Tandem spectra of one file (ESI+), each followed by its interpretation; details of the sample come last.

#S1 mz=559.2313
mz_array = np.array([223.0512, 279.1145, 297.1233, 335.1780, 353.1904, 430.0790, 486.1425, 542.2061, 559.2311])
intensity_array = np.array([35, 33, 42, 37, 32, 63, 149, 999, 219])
Precursor loses NH3 to 542.2061. Ranked ion formulas (unconfirmed): C34H31N4O4+ 0.22; C32H32N4NaO4+ 0.21. tR 1.4 min.

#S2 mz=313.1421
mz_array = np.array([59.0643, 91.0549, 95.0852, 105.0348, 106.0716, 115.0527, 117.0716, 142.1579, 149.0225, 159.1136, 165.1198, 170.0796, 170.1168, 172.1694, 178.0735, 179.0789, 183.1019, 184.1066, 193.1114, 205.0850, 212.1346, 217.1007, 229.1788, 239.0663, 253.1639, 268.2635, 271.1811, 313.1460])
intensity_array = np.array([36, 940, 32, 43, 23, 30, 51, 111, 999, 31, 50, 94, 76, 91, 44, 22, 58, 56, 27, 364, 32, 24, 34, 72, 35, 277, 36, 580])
By mass alone: 142.1579 C9H20N+, 91.0549 C7H7+. tR 1.4 min.

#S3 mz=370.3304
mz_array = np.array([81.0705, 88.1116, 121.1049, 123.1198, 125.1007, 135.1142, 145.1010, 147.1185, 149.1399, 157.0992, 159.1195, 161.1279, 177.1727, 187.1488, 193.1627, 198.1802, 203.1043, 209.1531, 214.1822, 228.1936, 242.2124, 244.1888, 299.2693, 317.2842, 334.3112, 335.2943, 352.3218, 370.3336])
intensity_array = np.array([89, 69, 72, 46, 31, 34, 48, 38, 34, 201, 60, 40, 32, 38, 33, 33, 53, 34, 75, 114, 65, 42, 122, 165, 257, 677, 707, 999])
ann = ["C6H9+", "C5H14N+", "", "", "", "", "C11H13+", "", "", "", "", "", "", "C14H19+", "", "", "", "", "", "", "C14H28NO2+", "C13H26NO3+", "", "C22H37O+ loss of 2 H2O + NH3", "C22H40NO+ loss of 2 H2O", "C22H39O2+ loss of H2O + NH3", "C22H42NO2+ loss of H2O", "precursor"]
Ion C22H44NO3+, likely [M+H]+ of C22H43NO3; structure open. tR 1.4 min.

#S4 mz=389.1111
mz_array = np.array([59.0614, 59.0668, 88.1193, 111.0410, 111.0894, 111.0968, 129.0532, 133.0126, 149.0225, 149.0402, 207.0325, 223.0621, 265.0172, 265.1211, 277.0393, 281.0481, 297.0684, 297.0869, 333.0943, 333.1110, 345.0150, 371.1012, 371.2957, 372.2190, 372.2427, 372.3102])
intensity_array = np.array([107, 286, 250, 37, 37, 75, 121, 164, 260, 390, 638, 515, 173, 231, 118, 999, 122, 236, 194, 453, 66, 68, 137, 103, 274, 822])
Likely siloxane background ion. A better scan would help confirm this. tR 1.4 min.

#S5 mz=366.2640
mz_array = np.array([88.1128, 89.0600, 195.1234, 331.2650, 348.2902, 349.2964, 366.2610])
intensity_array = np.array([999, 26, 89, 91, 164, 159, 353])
By mass alone: 88.1128 C5H14N+. Ranked ion formulas (unconfirmed): C21H36NO4+ 0.59. tR 1.5 min.

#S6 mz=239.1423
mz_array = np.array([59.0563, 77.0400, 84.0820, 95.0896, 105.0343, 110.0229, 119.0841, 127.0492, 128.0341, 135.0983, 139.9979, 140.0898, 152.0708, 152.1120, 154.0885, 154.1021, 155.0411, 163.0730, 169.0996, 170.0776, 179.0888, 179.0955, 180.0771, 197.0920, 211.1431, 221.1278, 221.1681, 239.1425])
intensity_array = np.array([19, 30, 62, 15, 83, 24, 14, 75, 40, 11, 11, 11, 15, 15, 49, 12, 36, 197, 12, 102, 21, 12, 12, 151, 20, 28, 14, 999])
Not annotated. tR 1.5 min.

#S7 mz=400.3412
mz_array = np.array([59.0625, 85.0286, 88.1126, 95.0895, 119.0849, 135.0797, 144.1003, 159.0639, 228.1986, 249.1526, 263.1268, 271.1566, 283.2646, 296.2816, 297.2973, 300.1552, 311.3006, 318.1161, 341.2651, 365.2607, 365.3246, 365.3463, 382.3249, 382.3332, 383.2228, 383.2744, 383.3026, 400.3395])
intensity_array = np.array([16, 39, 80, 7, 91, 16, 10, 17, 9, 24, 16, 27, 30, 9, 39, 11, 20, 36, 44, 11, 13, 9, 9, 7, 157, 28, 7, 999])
The ion is C23H46NO4+. tR 1.5 min.

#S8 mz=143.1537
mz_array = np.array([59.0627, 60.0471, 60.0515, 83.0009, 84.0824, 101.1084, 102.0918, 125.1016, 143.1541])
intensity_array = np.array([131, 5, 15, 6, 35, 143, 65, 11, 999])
Ion formula probably C8H19N2+. Another ion of the same compound would help confirm this. tR 1.5 min.

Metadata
Study design: Huh-7 (HuH-7 Lok) hepatoma cells with stable overexpression or shRNA knockdown of NAFLD-associated genes (GCKR, PPP1R3B, TM6SF2) were lipid-starved and loaded with oleic acid. Untargeted lipidomics compares each modified line with its vector or non-targeting control.
Run type: pooled QC
Method: positive mode QTOF lipidomics
Data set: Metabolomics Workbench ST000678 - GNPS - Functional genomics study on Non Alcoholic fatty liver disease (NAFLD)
